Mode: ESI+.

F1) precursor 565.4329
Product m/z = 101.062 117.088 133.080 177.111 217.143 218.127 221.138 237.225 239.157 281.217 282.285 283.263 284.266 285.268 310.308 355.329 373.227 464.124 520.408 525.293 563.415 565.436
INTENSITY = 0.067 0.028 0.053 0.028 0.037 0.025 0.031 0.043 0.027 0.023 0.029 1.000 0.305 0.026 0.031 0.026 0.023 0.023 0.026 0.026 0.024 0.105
ion = - - - - - - - - - - - [C18H35O2+] - - - - - - - - - [precursor]
What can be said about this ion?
Likely CCCCCCCCCCCCCCCC(=O)OCCOCCOCCOCCOCCOCCOCCO or a close isomer (C30H60O9, [M+H]+). (p = 0.71). Eluted at 7.5 min.
Candidates for C30H60O9 [M+H]+, with the chance of each: 0.71 CCCCCCCCCCCCCCCC(=O)OCCOCCOCCOCCOCCOCCOCCO; 0.29 none of these

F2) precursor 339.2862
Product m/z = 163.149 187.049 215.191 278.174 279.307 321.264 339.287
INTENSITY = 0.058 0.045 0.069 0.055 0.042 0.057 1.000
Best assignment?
Best ion formula, uncertain: C21H39O3+. A better scan would help confirm this. Eluted at 7.6 min.

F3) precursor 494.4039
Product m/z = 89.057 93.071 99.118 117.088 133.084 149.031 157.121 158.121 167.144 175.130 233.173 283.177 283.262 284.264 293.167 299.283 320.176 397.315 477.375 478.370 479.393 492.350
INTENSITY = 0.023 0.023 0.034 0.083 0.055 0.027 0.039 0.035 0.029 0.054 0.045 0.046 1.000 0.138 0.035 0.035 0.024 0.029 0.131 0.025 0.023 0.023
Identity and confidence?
The ion is C26H56NO7+. Much of the strong signal is not assigned to this ion. Eluted at 7.5 min.

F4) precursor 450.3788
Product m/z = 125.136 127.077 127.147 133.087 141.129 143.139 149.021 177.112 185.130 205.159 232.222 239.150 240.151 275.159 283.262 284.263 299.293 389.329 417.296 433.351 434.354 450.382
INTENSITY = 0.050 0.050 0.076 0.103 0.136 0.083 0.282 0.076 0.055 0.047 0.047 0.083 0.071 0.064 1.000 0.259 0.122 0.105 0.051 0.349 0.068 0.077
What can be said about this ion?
Best ion formula, uncertain: C24H52NO6+. Much of the strong signal is not assigned to this ion. Eluted at 7.6 min.

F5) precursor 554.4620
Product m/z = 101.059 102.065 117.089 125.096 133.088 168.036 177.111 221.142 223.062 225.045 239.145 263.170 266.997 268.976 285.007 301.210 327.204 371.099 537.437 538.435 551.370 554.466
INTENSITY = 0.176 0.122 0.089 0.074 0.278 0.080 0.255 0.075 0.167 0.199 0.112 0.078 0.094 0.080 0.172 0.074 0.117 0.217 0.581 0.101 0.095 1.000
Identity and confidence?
Best ion formula, uncertain: C29H64NO8+. This ion alone may not settle the call. Eluted at 7.5 min.

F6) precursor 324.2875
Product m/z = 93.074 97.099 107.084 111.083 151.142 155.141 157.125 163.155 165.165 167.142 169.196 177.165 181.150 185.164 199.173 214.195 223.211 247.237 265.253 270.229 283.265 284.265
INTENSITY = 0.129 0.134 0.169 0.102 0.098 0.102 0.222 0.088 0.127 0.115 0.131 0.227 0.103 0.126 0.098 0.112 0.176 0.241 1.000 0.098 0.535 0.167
ion = - - [C8H11+] - - - - - [C12H21+] [C11H19O+] [C12H25+] - - - - - - - [C18H33O+ (C2H5NO lost)] - [C18H35O2+ (C2H3N lost)] -
Identity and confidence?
The ion is C20H38NO2+. A better scan would help confirm this. (p = 0.92). Eluted at 7.6 min.

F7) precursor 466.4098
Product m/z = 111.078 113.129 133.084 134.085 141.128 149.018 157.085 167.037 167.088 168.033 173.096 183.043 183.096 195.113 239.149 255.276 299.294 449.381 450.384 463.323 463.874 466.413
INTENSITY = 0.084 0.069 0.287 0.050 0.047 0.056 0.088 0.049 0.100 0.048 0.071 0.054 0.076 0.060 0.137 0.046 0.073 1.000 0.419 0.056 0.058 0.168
ion = - - - - [C9H17O+] - [C8H13O3+] - - - - - - - [C10H23O6+] - - [C25H53O6+ (NH3 lost)] - - - [precursor]
Annotation?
Best ion formula, uncertain: C25H56NO6+. This ion alone may not settle the call. (p = 0.85). Eluted at 7.6 min.

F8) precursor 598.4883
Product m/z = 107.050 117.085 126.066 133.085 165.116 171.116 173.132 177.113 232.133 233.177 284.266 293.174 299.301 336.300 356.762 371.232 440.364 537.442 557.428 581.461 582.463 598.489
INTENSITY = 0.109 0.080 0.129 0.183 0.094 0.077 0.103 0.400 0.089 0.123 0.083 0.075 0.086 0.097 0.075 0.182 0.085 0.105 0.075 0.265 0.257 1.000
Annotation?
Best ion formula, uncertain: C31H68NO9+. Eluted at 7.5 min.

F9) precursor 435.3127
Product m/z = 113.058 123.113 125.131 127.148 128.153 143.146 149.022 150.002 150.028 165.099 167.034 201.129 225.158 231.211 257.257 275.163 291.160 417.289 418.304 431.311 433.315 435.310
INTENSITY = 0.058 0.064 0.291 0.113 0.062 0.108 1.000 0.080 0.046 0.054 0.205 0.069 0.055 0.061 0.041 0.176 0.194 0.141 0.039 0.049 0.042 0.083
ion = - - [C9H17+] [C9H19+] - - [C8H5O3+] - - - [C8H7O4+] - - [C17H27+] - [C17H23O3+] [C17H23O4+] - - - - [precursor]
Best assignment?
Best ion formula, uncertain: C26H43O5+. A better scan would help confirm this. (p = 0.81). Eluted at 7.5 min.

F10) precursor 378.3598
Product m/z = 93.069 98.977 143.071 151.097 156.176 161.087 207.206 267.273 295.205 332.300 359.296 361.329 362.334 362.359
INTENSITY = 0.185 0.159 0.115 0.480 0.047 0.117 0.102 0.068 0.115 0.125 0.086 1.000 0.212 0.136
ion = [C7H9+] - - [C6H15O4+] - - - - - - - [C21H45O4+ (NH3 lost)] - -
Annotation?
Likely formula C21H44O4 ([M+NH4]+, ion C21H48NO4+). A better scan would help confirm this. (p = 0.89). Eluted at 7.6 min.
Candidates for C21H44O4 [M+NH4]+, with the chance of each: 0.41 2-[2-(2-pentadecoxyethoxy)ethoxy]ethanol, CCCCCCCCCCCCCCCOCCOCCOCCO; 0.03 CCC(C)CCCCCCCCCCCOCCOCCOCCO (in silico); 0.56 none of these

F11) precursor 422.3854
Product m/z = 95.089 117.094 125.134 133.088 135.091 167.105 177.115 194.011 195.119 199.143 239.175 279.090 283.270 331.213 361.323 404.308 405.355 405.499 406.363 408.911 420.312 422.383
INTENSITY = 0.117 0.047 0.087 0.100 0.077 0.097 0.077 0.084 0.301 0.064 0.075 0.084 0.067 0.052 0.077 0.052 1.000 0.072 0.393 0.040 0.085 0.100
ion = - - [C9H17+] - - - - - - - - - - - - - [C23H49O5+ (NH3 lost)] - - - - [precursor]
Best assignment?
Best ion formula, uncertain: C23H52NO5+. A better scan would help confirm this. (p = 0.73). Eluted at 7.6 min.
Candidates for C23H48O5 [M+NH4]+, with the chance of each: 0.24 2-[2-[2-(2-pentadecoxyethoxy)ethoxy]ethoxy]ethanol, CCCCCCCCCCCCCCCOCCOCCOCCOCCO; 0.76 none of these

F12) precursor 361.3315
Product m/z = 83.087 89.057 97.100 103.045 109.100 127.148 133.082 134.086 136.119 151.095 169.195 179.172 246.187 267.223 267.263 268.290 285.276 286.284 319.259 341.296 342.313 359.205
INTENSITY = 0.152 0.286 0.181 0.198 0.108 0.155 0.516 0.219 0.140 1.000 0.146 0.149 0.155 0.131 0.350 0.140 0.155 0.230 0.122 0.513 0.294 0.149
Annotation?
Best ion formula, uncertain: C21H45O4+. Much of the strong signal is not assigned to this ion. Eluted at 7.6 min.

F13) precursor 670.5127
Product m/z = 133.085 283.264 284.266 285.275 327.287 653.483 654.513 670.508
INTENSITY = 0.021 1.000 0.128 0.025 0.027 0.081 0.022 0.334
ion = - [C18H35O2+] - - - [C34H69O11+ (NH3 lost)] - [precursor]
Annotation?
Tentatively CCCCCCCCCCCCCCCC(=O)OCCOCCOCCOCCOCCOCCOCCOCCOCCO or a related isomer (C34H68O11, [M+NH4]+). (p = 0.70). Eluted at 7.4 min.
Candidates for C34H68O11 [M+NH4]+, with the chance of each: 0.70 CCCCCCCCCCCCCCCC(=O)OCCOCCOCCOCCOCCOCCOCCOCCOCCO; 0.30 none of these

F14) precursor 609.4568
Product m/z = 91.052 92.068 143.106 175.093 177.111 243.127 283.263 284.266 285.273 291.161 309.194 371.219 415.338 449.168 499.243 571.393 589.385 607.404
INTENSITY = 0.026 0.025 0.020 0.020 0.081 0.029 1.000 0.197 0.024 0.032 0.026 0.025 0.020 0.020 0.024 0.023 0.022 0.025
ion = - - - - [C8H17O4+] - [C18H35O2+] - - - - - - - - - - -
Identity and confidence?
Best ion formula, uncertain: C32H65O10+. This ion alone may not settle the call. (p = 0.69). Eluted at 7.5 min.

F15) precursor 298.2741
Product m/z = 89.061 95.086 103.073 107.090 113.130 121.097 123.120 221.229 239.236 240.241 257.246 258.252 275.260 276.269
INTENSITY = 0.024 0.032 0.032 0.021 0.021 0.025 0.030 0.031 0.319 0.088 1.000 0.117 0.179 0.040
ion = - - - - - - - - [C16H31O+ (C2H5NO lost)] - [C16H33O2+ (C2H3N lost)] - - -
Identity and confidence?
The ion is C18H36NO2+. A better scan would help confirm this. (p = 0.94). Eluted at 7.5 min.

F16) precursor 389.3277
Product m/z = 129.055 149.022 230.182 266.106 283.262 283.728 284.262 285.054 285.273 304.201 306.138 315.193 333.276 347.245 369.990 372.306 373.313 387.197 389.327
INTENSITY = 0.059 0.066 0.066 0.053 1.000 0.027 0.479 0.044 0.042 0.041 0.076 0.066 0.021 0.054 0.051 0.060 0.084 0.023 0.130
ion = [C6H9O3+] - - - [C18H35O2+] - - - - - - - - - - - - - [precursor]
Best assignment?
Tentatively 2-[2-(2-hydroxyethoxy)ethoxy]ethyl hexadecanoate, CCCCCCCCCCCCCCCC(=O)OCCOCCOCCO or a related isomer (C22H44O5, [M+H]+). A better scan would help confirm this. (p = 0.60). Eluted at 7.6 min.
Candidates for C22H44O5 [M+H]+, with the chance of each: 0.60 2-[2-(2-hydroxyethoxy)ethoxy]ethyl hexadecanoate, CCCCCCCCCCCCCCCC(=O)OCCOCCOCCO; 0.40 none of these

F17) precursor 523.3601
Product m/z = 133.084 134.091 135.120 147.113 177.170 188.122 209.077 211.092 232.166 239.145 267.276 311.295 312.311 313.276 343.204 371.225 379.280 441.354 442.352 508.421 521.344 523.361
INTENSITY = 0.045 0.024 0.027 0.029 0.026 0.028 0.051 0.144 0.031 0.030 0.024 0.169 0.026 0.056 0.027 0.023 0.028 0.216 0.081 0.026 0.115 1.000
ion = - - - - - - [C9H14NaO4+] [C9H16NaO4+] - - - [C20H39O2+] - - - - [C21H40NaO4+] - - - - [precursor]
Which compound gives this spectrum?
Best ion formula, uncertain: C28H52NaO7+. Eluted at 7.6 min.

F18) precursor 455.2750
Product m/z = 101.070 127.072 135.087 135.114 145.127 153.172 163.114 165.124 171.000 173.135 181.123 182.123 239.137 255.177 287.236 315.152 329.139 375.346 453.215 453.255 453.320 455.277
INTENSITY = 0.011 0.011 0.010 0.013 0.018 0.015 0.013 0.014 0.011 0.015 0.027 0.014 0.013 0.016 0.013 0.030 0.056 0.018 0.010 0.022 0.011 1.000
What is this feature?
Best ion formula, uncertain: C26H40NaO5+. This ion alone may not settle the call. Eluted at 7.6 min.

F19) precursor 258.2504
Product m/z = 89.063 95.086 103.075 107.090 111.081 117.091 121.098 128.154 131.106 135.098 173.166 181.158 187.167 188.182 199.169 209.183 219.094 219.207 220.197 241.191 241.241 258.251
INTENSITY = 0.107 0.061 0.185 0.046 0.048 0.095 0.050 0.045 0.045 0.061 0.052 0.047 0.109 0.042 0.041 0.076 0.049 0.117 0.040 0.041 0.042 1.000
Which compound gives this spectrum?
Not annotated. Eluted at 7.6 min.

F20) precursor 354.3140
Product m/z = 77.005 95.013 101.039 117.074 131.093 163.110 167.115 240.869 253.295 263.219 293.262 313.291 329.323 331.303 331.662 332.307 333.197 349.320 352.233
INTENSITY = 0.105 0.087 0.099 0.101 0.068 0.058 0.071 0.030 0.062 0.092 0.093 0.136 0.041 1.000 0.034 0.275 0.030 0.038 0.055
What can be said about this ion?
Low-mass fragments fit 101.039 C8H5+, 95.013 C5H3O2+. Eluted at 7.4 min.

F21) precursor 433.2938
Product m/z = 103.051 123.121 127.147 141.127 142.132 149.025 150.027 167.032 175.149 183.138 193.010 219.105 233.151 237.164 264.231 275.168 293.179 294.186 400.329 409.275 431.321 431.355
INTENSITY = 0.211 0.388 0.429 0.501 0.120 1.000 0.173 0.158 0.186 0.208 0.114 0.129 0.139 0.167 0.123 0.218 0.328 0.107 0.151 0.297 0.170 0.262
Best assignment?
Best ion formula, uncertain: C26H41O5+. Much of the strong signal is not assigned to this ion. Eluted at 7.6 min.

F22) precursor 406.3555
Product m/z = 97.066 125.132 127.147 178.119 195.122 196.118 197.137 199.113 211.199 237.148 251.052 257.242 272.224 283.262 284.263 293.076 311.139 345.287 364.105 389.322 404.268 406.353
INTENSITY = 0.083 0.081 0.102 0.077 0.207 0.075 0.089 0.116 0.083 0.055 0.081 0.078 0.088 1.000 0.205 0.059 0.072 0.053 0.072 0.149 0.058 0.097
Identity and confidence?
Low-mass fragments fit 125.132 C9H17+, 97.066 C6H9O+. Eluted at 7.6 min.

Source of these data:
Species: Homo sapiens
Mass spectrometer: maXis
Preparation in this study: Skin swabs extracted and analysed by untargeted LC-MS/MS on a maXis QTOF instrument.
Material: skin swab
Clinical group: psoriasis
Project: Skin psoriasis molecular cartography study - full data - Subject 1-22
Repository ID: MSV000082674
